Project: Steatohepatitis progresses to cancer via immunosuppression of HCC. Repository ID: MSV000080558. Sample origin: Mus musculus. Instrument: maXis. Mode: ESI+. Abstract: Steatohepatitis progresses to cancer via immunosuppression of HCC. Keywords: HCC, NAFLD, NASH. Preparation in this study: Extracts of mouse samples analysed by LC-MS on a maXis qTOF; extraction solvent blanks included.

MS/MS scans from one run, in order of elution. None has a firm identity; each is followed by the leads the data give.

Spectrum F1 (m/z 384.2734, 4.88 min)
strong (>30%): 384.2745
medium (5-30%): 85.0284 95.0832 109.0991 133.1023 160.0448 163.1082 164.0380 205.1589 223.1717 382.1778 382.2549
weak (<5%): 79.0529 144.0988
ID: Ion formula probably C21H38NO5+.

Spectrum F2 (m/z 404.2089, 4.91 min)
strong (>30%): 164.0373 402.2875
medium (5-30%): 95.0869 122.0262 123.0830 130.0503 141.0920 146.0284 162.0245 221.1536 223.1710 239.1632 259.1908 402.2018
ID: Likely formula C19H33NO6S ([M+H]+, ion C19H34NO6S+).

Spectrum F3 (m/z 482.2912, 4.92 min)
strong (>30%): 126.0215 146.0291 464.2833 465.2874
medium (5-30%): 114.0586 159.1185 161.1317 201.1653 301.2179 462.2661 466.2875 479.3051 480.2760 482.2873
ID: Precursor loses H2O to 464.2833. Formula: undetermined. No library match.

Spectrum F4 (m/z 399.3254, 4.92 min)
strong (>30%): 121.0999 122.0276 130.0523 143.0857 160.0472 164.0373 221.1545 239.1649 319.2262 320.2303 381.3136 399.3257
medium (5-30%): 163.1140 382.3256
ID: Composition C27H43O2+; not identified further. Much of the strong signal is not assigned to this ion.

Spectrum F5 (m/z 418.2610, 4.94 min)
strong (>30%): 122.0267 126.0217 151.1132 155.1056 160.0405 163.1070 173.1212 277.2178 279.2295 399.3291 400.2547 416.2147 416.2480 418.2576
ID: By mass alone: 163.1070 C6H15N2O3+. Formula: undetermined. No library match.

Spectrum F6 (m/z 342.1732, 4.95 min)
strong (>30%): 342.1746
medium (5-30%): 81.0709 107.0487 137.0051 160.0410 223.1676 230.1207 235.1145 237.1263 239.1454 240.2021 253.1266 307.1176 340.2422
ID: By mass alone: 81.0709 C6H9+. Formula: undetermined. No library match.

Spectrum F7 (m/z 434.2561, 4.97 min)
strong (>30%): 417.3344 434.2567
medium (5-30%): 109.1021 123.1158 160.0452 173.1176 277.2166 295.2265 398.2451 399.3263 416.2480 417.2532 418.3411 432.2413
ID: Precursor loses H2O to 416.2480. By mass alone: 109.1021 C8H13+. Formula: undetermined. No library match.

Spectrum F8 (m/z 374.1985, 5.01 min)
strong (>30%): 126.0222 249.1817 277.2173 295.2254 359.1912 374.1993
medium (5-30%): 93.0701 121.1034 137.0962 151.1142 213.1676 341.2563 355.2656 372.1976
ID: Ion formula probably C18H32NO5S+. This scan alone may not settle the call.

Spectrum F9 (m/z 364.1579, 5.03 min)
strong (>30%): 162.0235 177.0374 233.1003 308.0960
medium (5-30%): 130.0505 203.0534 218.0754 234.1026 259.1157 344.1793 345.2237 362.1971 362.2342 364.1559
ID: Ion formula probably C19H26NO4S+.
Peak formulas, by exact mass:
364.1559 C19H26NO4S+ (precursor)
308.0960 C15H18NO4S+ (loss of C4H8)
259.1157 C16H19OS+
233.1003 C14H17OS+
218.0754 C13H14OS+•
203.0534 C12H11OS+
177.0374 C10H9OS+
130.0505 C5H8NO3+

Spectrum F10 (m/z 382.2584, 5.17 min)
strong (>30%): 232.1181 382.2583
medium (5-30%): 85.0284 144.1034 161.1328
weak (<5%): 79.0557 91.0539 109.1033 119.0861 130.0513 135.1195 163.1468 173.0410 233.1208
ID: Likely formula C21H35NO5 ([M+H]+, ion C21H36NO5+).
Peak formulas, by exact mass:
382.2583 C21H36NO5+ (precursor)
232.1181 C10H18NO5+
161.1328 C12H17+
119.0861 C9H11+
85.0284 C4H5O2+

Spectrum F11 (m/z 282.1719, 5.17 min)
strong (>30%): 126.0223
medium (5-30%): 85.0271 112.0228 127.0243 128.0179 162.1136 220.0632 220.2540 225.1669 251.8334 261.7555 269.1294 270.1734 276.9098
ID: Ion formula probably C12H28NO4S+. This scan alone may not settle the call.
Peak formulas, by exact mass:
162.1136 C7H16NO3+
126.0223 C2H8NO3S+
112.0228 C5H6NS+

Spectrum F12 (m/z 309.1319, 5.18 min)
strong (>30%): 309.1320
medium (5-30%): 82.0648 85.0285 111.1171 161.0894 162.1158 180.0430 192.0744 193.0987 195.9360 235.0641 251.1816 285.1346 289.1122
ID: Ion formula probably C16H21O6+. The call may need more than this one scan.

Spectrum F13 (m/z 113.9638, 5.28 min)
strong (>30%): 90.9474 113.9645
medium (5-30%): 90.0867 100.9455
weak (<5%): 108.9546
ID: Probably not a sample metabolite as such: iron adduct ion, FeC2H4NO+. This scan alone may not settle the call.

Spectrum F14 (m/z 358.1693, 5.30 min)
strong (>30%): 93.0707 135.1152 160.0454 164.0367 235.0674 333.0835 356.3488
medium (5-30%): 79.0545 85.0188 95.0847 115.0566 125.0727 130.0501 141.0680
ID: By mass alone: 130.0501 C5H8NO3+, 93.0707 C7H9+, 79.0545 C6H7+. Formula: undetermined. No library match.

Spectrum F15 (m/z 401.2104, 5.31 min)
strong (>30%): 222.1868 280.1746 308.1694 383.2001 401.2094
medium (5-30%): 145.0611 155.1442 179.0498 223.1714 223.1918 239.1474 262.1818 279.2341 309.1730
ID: Likely formula C19H32N2O5S ([M+H]+, ion C19H33N2O5S+).
Peak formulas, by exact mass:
401.2094 C19H33N2O5S+ (precursor)
383.2001 C19H31N2O4S+ (loss of H2O)
308.1694 C17H26NO2S+ (loss of C2H7NO3)
280.1746 C16H26NOS+
279.2341 C18H31O2+
262.1818 C16H24NO2+
239.1474 C14H23OS+
222.1868 C14H24NO+
155.1442 C10H19O+
145.0611 C5H9N2O3+

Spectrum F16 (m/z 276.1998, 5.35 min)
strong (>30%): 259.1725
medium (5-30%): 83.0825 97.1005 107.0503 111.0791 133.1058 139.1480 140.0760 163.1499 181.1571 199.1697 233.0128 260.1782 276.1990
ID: Precursor loses NH3 to 259.1725. By mass alone: 139.1480 C10H19+, 97.1005 C7H13+. Formula candidates: C14H30NO2S+ 0.26. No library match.

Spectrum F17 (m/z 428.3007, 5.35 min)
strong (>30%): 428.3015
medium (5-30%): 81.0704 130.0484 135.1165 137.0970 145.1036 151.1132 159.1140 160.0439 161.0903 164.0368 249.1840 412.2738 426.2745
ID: Ion formula probably C23H42NO6+.

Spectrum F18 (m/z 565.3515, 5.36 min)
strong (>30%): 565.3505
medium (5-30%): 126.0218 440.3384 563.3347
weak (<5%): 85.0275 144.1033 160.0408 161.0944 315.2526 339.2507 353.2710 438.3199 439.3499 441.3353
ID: Likely formula C27H52N2O8S ([M+H]+, ion C27H53N2O8S+). This scan alone may not settle the call.
Ranked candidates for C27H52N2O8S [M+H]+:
C[N+](C)(C)CC(CC(=O)[O-])OC(=O)CCCCCCCCCCCCCCCCC(=O)NCCS(=O)(=O)O (in silico) 0.20
not listed 0.80
Peak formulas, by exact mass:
565.3505 C27H53N2O8S+ (precursor)
441.3353 C24H45N2O5+
440.3384 C25H46NO5+
438.3199 C25H44NO5+
339.2507 C15H35N2O6+
315.2526 C18H35O4+
126.0218 C2H8NO3S+
85.0275 C4H5O2+

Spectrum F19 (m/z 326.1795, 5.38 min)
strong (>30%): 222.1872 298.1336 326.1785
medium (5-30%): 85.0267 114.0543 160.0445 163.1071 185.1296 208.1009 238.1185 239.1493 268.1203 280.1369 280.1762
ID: Ion formula probably C17H28NO3S+. This ion alone may not settle the call.

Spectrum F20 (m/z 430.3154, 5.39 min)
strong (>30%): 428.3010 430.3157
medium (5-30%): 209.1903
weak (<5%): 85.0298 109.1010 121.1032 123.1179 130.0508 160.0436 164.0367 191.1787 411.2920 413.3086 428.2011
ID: Ion formula probably C23H44NO6+. This scan alone may not settle the call.

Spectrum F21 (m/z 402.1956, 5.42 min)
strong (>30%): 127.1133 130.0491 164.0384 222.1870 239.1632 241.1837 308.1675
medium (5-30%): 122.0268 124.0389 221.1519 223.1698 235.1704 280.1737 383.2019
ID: Formula: undetermined. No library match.

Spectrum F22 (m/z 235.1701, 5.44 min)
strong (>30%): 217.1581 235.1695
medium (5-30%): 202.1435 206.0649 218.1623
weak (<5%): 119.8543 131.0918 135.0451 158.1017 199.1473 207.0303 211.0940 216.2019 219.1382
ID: Likely formula C15H22O2 ([M+H]+, ion C15H23O2+).
Peak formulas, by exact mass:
235.1695 C15H23O2+ (precursor)
217.1581 C15H21O+ (loss of H2O)

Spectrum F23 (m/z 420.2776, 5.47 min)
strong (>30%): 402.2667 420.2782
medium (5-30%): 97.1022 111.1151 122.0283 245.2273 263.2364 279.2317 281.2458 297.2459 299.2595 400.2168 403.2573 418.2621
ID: Likely formula C21H41NO5S ([M+H]+, ion C21H42NO5S+).
Peak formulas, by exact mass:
420.2782 C21H42NO5S+ (precursor)
402.2667 C21H40NO4S+ (loss of H2O)
299.2595 C18H35O3+
281.2458 C18H33O2+
279.2317 C18H31O2+
263.2364 C18H31O+
245.2273 C18H29+
122.0283 C3H8NO2S+
97.1022 C7H13+

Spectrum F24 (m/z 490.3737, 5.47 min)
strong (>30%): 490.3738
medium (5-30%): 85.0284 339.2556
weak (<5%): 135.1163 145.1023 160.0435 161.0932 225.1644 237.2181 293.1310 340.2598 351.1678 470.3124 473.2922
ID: Ion formula probably C26H52NO7+.

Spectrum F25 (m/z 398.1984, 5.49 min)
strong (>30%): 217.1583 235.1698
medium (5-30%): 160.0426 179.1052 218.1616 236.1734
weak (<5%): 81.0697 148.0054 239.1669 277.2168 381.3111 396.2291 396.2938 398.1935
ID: Ion formula probably C20H32NO5S+.
Peak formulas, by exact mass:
235.1698 C15H23O2+
217.1583 C15H21O+
160.0426 C6H10NO2S+
148.0054 C4H6NO3S+
81.0697 C6H9+

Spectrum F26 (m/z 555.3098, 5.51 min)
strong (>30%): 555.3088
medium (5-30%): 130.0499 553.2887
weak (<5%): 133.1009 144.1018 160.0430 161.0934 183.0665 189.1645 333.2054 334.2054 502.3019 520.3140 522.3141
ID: By mass alone: 133.1009 C10H13+, 130.0499 C5H8NO3+. Formula: undetermined. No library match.

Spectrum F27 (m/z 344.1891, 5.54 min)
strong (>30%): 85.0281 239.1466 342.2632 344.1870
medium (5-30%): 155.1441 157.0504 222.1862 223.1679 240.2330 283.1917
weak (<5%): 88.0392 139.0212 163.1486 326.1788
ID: Composition C17H30NO4S+; not identified further. This scan alone may not settle the call.

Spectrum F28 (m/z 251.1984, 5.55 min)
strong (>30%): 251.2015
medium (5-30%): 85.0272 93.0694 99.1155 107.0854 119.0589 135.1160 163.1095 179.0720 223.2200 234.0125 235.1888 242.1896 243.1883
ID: By mass alone: 93.0694 C7H9+. Formula: undetermined. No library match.

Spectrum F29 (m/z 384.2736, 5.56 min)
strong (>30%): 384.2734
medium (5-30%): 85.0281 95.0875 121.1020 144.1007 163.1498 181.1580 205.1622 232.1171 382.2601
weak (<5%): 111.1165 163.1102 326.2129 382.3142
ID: Ion formula probably C21H38NO5+.
